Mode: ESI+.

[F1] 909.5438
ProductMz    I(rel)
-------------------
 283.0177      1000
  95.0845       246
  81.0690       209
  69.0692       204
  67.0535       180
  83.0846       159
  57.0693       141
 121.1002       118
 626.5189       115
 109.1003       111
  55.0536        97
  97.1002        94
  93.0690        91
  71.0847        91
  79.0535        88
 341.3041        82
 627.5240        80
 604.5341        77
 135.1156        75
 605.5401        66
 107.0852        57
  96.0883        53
Best ion formula, uncertain: C47H83NaO13P+. (p = 0.65). tR 15.5 min.
Peak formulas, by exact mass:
- 626.5189 = C39H71NaO4+•
- 283.0177 = C6H13NaO9P+
- 135.1156 = C10H15+
- 121.1002 = C9H13+
- 109.1003 = C8H13+
- 107.0852 = C8H11+
- 97.1002 = C7H13+
- 95.0845 = C7H11+
- 93.0690 = C7H9+
- 83.0846 = C6H11+
- 81.0690 = C6H9+
- 79.0535 = C6H7+
- 71.0847 = C5H11+
- 69.0692 = C5H9+
- 67.0535 = C5H7+
- 57.0693 = C4H9+
- 55.0536 = C4H7+

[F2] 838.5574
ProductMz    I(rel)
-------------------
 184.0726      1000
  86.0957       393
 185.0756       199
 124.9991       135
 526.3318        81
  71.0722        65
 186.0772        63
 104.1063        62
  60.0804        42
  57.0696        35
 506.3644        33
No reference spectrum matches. No formula scored well. Small ions: 104.1063 C5H14NO+, 86.0957 C5H12N+. tR 15.8 min.

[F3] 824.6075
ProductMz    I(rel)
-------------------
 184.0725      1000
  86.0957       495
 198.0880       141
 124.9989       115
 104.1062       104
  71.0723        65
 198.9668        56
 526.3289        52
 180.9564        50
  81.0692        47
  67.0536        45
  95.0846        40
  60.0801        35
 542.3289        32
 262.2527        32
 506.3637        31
Best ion formula, uncertain: C45H88NNaO8P+. Another ion of the same compound would help confirm this. (p = 0.75). tR 15.7 min.
Peak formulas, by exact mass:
- 104.1062 = C5H14NO+
- 86.0957 = C5H12N+
- 81.0692 = C6H9+
- 67.0536 = C5H7+

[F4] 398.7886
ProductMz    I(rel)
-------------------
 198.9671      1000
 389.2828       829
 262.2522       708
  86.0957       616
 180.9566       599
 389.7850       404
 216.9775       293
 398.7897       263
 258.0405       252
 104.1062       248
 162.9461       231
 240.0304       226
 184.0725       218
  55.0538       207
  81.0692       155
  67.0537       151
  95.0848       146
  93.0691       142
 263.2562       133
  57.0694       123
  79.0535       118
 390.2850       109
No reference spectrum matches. No formula scored well. Small ions: 104.1062 C5H14NO+, 95.0848 C7H11+, 93.0691 C7H9+, 86.0957 C5H12N+, 81.0692 C6H9+, 79.0535 C6H7+, 67.0537 C5H7+, 57.0694 C4H9+, 55.0538 C4H7+. tR 15.1 min.

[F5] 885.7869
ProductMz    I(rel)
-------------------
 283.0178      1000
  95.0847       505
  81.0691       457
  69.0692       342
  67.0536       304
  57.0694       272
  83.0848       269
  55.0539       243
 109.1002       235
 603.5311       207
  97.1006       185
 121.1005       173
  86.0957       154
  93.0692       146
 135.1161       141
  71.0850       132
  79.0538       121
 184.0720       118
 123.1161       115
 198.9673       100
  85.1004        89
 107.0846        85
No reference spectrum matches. No formula scored well. Small ions: 135.1161 C10H15+, 123.1161 C9H15+, 121.1005 C9H13+, 109.1002 C8H13+, 107.0846 C8H11+, 97.1006 C7H13+, 95.0847 C7H11+, 93.0692 C7H9+, 86.0957 C5H12N+, 85.1004 C6H13+, 83.0848 C6H11+, 81.0691 C6H9+, 79.0538 C6H7+, 71.0850 C5H11+, 69.0692 C5H9+, 67.0536 C5H7+, 57.0694 C4H9+, 55.0539 C4H7+. tR 14.9 min.

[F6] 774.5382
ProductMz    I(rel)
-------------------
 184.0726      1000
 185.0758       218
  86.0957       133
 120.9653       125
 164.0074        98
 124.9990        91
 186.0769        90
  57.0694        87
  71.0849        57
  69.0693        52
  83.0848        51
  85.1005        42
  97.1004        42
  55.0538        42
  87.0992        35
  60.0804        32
Best ion formula, uncertain: C43H78NNaO7P+. Likely class: Glycerophospholipids. Another ion of the same compound would help confirm this. (p = 0.71). tR 15.5 min.
Peak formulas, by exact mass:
- 164.0074 = C2H8NNaO4P+
- 97.1004 = C7H13+
- 86.0957 = C5H12N+
- 85.1005 = C6H13+
- 83.0848 = C6H11+
- 71.0849 = C5H11+
- 69.0693 = C5H9+
- 57.0694 = C4H9+
- 55.0538 = C4H7+

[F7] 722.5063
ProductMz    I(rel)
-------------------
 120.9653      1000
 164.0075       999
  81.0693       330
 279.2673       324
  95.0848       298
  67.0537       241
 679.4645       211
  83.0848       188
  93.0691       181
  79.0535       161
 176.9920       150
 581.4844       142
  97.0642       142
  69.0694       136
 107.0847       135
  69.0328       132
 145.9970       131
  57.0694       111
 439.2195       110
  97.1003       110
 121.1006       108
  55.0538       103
Ion formula C39H74NNaO7P+; adduct and structure open. Likely class: Glycerophospholipids. (p = 0.92). tR 14.8 min.
Peak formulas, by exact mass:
- 679.4645 = C37H69NaO7P+ (loss of C2H5N)
- 581.4844 = C37H66NaO3+ (loss of C2H8NO4P)
- 439.2195 = C21H37NaO6P+
- 176.9920 = C3H7NaO5P+
- 164.0075 = C2H8NNaO4P+
- 145.9970 = C2H6NNaO3P+
- 121.1006 = C9H13+
- 107.0847 = C8H11+
- 97.1003 = C7H13+
- 97.0642 = C6H9O+
- 95.0848 = C7H11+
- 93.0691 = C7H9+
- 83.0848 = C6H11+
- 81.0693 = C6H9+
- 79.0535 = C6H7+
- 69.0694 = C5H9+
- 69.0328 = C4H5O+
- 67.0537 = C5H7+
- 57.0694 = C4H9+
- 55.0538 = C4H7+

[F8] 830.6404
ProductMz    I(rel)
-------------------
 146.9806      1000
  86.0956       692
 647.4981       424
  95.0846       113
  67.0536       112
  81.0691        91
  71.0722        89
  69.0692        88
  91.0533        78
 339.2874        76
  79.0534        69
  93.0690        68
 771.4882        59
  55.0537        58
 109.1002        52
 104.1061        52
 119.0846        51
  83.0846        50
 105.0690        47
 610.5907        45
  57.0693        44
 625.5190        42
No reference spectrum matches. No formula scored well. Small ions: 119.0846 C9H11+, 109.1002 C8H13+, 104.1061 C5H14NO+, 95.0846 C7H11+, 93.0690 C7H9+, 91.0533 C7H7+, 86.0956 C5H12N+, 83.0846 C6H11+, 81.0691 C6H9+, 79.0534 C6H7+, 69.0692 C5H9+, 67.0536 C5H7+, 55.0537 C4H7+. tR 13.9 min.

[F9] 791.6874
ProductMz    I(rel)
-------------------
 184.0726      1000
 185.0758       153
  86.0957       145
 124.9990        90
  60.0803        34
Tentatively the lipid SM 40:0;O2 (C45H93N2O6P, [M+H]+). The selected precursor is its M+2 isotope peak. (p = 0.58). tR 14.2 min.

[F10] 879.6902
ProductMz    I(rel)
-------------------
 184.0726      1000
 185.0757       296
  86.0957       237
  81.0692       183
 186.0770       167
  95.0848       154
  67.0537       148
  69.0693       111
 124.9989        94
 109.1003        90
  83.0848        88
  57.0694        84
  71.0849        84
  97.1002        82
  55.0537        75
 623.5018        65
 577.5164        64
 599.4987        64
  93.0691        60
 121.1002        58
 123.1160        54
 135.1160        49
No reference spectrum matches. No formula scored well. Small ions: 123.1160 C9H15+, 121.1002 C9H13+, 109.1003 C8H13+, 97.1002 C7H13+, 95.0848 C7H11+, 93.0691 C7H9+, 86.0957 C5H12N+, 83.0848 C6H11+, 81.0692 C6H9+, 71.0849 C5H11+, 69.0693 C5H9+, 67.0537 C5H7+, 57.0694 C4H9+, 55.0537 C4H7+. tR 15.3 min.

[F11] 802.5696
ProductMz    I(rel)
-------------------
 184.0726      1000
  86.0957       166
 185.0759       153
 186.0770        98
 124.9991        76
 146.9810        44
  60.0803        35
Best ion formula, uncertain: C45H82NNaO7P+. Another ion of the same compound would help confirm this. (p = 0.77). tR 15.7 min.
Peak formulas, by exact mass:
- 146.9810 = C2H5NaO4P+
- 86.0957 = C5H12N+

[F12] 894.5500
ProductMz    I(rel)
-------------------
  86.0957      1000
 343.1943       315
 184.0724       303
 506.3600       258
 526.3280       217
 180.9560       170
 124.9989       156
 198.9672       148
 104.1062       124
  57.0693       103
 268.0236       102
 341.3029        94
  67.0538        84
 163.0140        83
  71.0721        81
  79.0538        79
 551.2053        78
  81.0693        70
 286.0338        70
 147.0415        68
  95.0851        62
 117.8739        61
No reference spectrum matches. No formula scored well. Small ions: 104.1062 C5H14NO+, 95.0851 C7H11+, 86.0957 C5H12N+, 81.0693 C6H9+, 79.0538 C6H7+, 67.0538 C5H7+, 57.0693 C4H9+. tR 15.8 min.

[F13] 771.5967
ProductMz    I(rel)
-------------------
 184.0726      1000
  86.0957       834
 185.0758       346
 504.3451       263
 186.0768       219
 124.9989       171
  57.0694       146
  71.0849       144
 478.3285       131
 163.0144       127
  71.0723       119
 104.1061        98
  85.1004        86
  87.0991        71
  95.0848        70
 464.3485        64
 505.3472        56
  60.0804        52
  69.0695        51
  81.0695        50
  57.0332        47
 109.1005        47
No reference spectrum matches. No formula scored well. Small ions: 104.1061 C5H14NO+, 95.0848 C7H11+, 86.0957 C5H12N+, 85.1004 C6H13+, 71.0849 C5H11+, 69.0695 C5H9+, 60.0804 C3H10N+, 57.0694 C4H9+. tR 15.0 min.

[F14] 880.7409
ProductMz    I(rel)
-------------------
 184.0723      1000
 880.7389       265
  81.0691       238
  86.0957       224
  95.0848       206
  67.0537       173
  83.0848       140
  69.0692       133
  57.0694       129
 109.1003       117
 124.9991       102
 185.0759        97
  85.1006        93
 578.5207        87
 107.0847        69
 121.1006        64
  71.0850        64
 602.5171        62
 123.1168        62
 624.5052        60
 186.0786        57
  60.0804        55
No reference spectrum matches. No formula scored well. Small ions: 121.1006 C9H13+, 109.1003 C8H13+, 107.0847 C8H11+, 95.0848 C7H11+, 86.0957 C5H12N+, 85.1006 C6H13+, 83.0848 C6H11+, 81.0691 C6H9+, 71.0850 C5H11+, 69.0692 C5H9+, 67.0537 C5H7+, 60.0804 C3H10N+, 57.0694 C4H9+. tR 14.0 min.

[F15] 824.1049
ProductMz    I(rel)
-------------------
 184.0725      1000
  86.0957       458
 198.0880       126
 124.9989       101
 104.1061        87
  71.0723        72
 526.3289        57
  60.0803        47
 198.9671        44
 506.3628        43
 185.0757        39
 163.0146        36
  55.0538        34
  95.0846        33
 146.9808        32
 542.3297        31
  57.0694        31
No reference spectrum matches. No formula scored well. Small ions: 104.1061 C5H14NO+, 86.0957 C5H12N+. tR 15.7 min.

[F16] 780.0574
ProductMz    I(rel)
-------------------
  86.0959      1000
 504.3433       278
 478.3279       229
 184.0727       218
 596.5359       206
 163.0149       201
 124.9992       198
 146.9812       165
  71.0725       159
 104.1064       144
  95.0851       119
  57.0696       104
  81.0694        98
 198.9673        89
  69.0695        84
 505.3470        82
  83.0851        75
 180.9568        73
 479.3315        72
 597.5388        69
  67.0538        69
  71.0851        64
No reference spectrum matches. No formula scored well. Small ions: 104.1064 C5H14NO+, 95.0851 C7H11+, 86.0959 C5H12N+, 83.0851 C6H11+, 81.0694 C6H9+, 71.0851 C5H11+, 69.0695 C5H9+, 67.0538 C5H7+, 57.0696 C4H9+. tR 15.0 min.

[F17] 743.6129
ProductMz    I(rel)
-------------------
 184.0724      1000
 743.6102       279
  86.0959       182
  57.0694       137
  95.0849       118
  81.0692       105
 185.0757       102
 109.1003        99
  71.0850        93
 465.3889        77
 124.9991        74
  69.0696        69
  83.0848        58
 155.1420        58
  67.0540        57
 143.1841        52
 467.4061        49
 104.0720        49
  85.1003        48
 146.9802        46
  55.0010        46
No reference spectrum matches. No formula scored well. Small ions: 155.1420 C10H19O+, 109.1003 C8H13+, 95.0849 C7H11+, 86.0959 C5H12N+, 83.0848 C6H11+, 81.0692 C6H9+, 71.0850 C5H11+, 69.0696 C5H9+, 67.0540 C5H7+, 57.0694 C4H9+. tR 15.3 min.

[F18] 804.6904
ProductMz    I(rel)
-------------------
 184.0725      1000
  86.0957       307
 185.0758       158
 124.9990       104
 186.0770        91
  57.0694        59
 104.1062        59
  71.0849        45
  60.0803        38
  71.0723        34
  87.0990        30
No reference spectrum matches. No formula scored well. Small ions: 104.1062 C5H14NO+, 86.0957 C5H12N+, 57.0694 C4H9+. tR 14.9 min.

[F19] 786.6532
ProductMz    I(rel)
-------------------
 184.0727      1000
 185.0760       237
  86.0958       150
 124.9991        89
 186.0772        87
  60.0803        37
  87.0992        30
Probably SM 40:2;O2, C45H89N2O6P, as [M+H]+. The selected precursor is its M+1 isotope peak. (p = 0.83). tR 14.0 min.

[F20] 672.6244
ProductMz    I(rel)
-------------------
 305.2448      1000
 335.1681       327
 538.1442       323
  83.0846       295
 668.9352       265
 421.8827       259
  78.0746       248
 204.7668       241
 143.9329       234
Ion formula C42H83NNaO3+; adduct and structure open. Another ion of the same compound would help confirm this. tR 14.6 min.

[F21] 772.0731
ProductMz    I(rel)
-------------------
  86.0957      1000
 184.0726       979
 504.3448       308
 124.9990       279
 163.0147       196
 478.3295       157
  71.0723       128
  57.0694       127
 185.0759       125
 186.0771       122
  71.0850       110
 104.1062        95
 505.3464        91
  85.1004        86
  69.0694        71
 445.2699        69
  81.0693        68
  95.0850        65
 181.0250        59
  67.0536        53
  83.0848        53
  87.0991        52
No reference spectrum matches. No formula scored well. Small ions: 104.1062 C5H14NO+, 95.0850 C7H11+, 86.0957 C5H12N+, 85.1004 C6H13+, 83.0848 C6H11+, 81.0693 C6H9+, 71.0850 C5H11+, 69.0694 C5H9+, 67.0536 C5H7+, 57.0694 C4H9+. tR 15.1 min.

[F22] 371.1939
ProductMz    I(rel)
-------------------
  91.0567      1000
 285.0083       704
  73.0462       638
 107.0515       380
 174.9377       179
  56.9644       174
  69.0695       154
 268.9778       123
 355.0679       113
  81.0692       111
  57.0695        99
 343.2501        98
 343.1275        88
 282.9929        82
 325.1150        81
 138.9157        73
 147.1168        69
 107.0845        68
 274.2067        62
Likely metal adduct ion. (p = 0.94). tR 15.2 min.

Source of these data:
MS platform: Orbitrap Fusion Lumos
Study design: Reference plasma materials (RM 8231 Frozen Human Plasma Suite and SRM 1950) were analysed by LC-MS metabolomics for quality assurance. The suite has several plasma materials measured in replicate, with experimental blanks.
Run type: blank
Method: C18 HSS T3, positive mode
Data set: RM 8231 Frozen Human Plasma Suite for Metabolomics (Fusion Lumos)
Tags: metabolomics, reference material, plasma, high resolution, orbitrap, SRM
